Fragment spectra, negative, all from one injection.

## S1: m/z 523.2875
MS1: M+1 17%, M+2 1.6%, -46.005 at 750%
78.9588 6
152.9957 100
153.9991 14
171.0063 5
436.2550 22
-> Ion formula C24H45NO9P-; adduct and structure open. Class: Glycerophospholipids. The selected precursor is its M+1 isotope peak. RT 2.7 min. Collision energy 30.

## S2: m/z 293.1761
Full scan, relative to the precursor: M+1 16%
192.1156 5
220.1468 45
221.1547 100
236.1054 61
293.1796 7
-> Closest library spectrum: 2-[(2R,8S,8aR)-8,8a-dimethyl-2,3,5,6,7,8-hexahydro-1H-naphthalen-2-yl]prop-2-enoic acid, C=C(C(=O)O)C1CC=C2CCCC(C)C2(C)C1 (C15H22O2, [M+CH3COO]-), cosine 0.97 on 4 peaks; too weak to name it. Tentative formulas, best first: C17H25O4- 0.85. If right, neutral C15H22O2, [M+CH3COO]-. RT 2.7 min. Collision energy 30.

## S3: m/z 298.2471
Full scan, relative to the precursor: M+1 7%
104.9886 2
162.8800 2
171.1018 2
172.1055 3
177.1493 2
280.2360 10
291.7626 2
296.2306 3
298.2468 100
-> Ion formula C18H33O3-; adduct and structure open. The selected precursor is its M+1 isotope peak. RT 2.7 min. Collision energy 30.

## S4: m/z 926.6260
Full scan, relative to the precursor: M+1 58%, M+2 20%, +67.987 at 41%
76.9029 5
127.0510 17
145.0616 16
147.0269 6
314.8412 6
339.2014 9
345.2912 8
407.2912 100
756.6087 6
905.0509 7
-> Not annotated. RT 2.7 min. Collision energy 30.

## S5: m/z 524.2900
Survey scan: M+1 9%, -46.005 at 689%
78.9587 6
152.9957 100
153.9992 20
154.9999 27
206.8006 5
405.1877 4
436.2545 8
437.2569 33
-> Ion formula C24H45NO9P-; adduct and structure open. The selected precursor is its M+2 isotope peak. RT 2.7 min. Collision energy 30.

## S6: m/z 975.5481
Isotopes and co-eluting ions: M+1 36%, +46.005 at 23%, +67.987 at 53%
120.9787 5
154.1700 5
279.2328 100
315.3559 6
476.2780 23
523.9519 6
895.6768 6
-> Tentative composition C46H86N2NaO14P2-. Another ion of the same compound would help confirm this. RT 2.7 min. Collision energy 30.
Fragment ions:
- 279.2328 C18H31O2-
- 120.9787 C2HO6-

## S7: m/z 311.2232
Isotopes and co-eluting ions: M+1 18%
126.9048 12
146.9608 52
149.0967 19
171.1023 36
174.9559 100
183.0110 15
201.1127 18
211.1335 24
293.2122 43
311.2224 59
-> Tentative composition C18H31O4-. May be an in-source fragment. RT 2.7 min. Collision energy 30.

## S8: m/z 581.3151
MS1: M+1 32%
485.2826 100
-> No confident match or formula. RT 2.7 min. Collision energy 30.

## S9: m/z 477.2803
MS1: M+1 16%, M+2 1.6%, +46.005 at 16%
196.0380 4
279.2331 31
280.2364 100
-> Ion formula C23H43NO7P-; adduct and structure open. The selected precursor is its M+1 isotope peak. RT 2.8 min. Collision energy 30.

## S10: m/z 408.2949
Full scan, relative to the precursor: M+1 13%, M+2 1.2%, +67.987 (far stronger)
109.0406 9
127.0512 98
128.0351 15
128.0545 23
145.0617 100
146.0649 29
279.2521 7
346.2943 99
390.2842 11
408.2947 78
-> Probably FA 18:2 amide of glutamine, C23H40N2O4, as [M-H]-. The selected precursor is its M+1 isotope peak. RT 2.8 min. Collision energy 30.

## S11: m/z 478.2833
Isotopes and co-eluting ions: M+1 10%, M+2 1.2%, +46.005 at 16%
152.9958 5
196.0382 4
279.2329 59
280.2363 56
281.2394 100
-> Probably LPE 18:2, C23H44NO7P, as [M-H]-. The selected precursor is its M+2 isotope peak. RT 2.8 min. Collision energy 30.

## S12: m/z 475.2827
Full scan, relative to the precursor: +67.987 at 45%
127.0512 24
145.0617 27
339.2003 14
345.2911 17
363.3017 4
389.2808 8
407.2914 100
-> Tentative formulas, best first: C26H39N2O6- 0.17. RT 2.8 min. Collision energy 30.

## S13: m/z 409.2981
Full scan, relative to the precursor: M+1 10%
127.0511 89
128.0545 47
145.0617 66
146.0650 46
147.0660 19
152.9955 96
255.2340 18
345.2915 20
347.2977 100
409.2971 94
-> Tentative composition C23H39N2O4-. The selected precursor is its M+2 isotope peak. RT 2.8 min. Collision energy 30.

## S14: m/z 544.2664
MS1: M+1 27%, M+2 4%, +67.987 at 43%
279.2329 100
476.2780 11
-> Probably LPE 18:2, C23H44NO7P, as [M-H+HCOONa]-. Another ion of the same compound would help confirm this. RT 2.8 min. Collision energy 30.
Fragment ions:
- 279.2329 C18H31O2-

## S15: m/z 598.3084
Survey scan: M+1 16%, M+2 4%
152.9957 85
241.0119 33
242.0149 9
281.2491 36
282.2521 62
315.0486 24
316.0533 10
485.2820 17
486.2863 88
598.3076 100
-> Ion formula C27H50O12P-; adduct and structure open. The selected precursor is its M+1 isotope peak. RT 2.8 min. Collision energy 30.

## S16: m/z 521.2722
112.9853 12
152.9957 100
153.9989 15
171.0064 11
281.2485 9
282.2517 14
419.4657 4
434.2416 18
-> Probably LPS 18:2, C24H44NO9P, as [M-H]-. The selected precursor is its M+1 isotope peak. RT 2.8 min. Collision energy 30.

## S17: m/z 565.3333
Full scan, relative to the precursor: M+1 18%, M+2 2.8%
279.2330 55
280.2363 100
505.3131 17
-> Ion formula C27H51NO9P-; adduct and structure open. The selected precursor is its M+1 isotope peak. RT 2.8 min. Collision energy 30.

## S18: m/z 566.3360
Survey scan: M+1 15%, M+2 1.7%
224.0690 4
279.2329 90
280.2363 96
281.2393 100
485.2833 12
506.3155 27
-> Probably LPC 18:2, C26H50NO7P, as [M+HCOO]-. The selected precursor is its M+2 isotope peak. RT 2.8 min. Collision energy 30.

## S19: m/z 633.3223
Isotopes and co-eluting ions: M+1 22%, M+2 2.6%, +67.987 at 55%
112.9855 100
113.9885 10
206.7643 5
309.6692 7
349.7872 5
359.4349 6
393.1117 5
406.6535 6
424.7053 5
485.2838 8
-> Tentative formulas, best first: C25H53N4O10S2- 0.16. RT 2.8 min. Collision energy 30.

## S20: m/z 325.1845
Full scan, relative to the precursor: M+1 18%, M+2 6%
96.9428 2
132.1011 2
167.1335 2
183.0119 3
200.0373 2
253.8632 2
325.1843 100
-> Tentative composition C18H29O3S-. This scan alone may not settle the call. RT 2.8 min. Collision energy 30.

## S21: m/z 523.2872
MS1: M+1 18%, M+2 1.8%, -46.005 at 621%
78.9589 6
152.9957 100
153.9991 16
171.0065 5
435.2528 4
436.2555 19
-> Ion formula C24H45NO9P-; adduct and structure open. Class: Glycerophospholipids. The selected precursor is its M+1 isotope peak. RT 2.8 min. Collision energy 30.

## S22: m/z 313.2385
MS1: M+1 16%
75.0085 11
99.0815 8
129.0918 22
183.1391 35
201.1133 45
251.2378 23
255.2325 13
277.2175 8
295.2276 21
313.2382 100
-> Probably FA 18:1;O2, C18H34O4, as [M-H]-. RT 2.8 min. Collision energy 30.
Fragment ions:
- 313.2382 precursor
- 295.2276 C18H31O3- (loss of H2O)
- 277.2175 C18H29O2- (loss of 2 H2O)
- 255.2325 C16H31O2- (loss of C2H2O2)
- 251.2378 C17H31O- (loss of CH2O3)
- 201.1133 C10H17O4-
- 183.1391 C11H19O2-
- 129.0918 C7H13O2-
- 99.0815 C6H11O-
- 75.0085 C2H3O3-

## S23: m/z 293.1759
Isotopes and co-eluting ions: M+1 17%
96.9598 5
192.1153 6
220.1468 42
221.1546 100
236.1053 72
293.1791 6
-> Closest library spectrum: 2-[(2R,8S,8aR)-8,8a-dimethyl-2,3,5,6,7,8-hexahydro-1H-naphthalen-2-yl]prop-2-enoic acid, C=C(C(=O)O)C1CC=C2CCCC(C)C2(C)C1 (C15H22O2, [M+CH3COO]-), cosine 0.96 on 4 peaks; too weak to name it. Tentative formulas, best first: C17H25O4- 0.88. RT 2.8 min. Collision energy 30.

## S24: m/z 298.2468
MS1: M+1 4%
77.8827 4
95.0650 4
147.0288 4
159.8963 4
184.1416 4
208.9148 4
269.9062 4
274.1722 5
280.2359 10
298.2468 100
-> Ion formula C18H33O3-; adduct and structure open. The selected precursor is its M+1 isotope peak. RT 2.8 min. Collision energy 30.

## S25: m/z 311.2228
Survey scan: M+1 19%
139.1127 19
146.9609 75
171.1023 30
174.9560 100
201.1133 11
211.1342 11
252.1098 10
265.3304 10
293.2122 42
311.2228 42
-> Tentative composition C18H31O4-. May be an in-source fragment. RT 2.9 min. Collision energy 30.

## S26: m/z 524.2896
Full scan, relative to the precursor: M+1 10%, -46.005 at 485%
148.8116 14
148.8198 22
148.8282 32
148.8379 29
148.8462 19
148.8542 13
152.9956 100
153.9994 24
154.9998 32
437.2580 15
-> Tentative composition C24H45NO9P-. The selected precursor is its M+2 isotope peak. RT 2.9 min. Collision energy 30.

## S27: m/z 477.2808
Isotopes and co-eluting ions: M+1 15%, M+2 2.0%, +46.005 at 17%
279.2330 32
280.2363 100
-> Ion formula C23H43NO7P-; adduct and structure open. The selected precursor is its M+1 isotope peak. RT 2.9 min. Collision energy 30.

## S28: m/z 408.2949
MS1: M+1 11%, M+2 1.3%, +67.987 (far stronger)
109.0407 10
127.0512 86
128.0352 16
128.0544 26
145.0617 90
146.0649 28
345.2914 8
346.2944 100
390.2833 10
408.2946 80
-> Ion formula C23H39N2O4-; adduct and structure open. Class: Carboxylic acids and derivatives. The selected precursor is its M+1 isotope peak. RT 2.9 min. Collision energy 30.

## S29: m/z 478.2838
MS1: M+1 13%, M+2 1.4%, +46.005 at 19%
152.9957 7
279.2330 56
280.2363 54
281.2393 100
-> Probably LPE 18:2, C23H44NO7P, as [M-H]-. The selected precursor is its M+2 isotope peak. RT 2.9 min. Collision energy 30.

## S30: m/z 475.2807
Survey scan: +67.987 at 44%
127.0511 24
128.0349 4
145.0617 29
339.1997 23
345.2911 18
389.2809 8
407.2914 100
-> Tentative formulas, best first: C26H39N2O6- 0.17. RT 2.9 min. Collision energy 30.

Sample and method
Sample origin: Helicoverpa armigera
Acquired on: Thermo Fusion Tribrid Orbitrap
Medium: artificial diet
Material: whole larvae
Treatment: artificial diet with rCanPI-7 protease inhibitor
Method: negative mode
Time: early response (0.5-6 h)
Sample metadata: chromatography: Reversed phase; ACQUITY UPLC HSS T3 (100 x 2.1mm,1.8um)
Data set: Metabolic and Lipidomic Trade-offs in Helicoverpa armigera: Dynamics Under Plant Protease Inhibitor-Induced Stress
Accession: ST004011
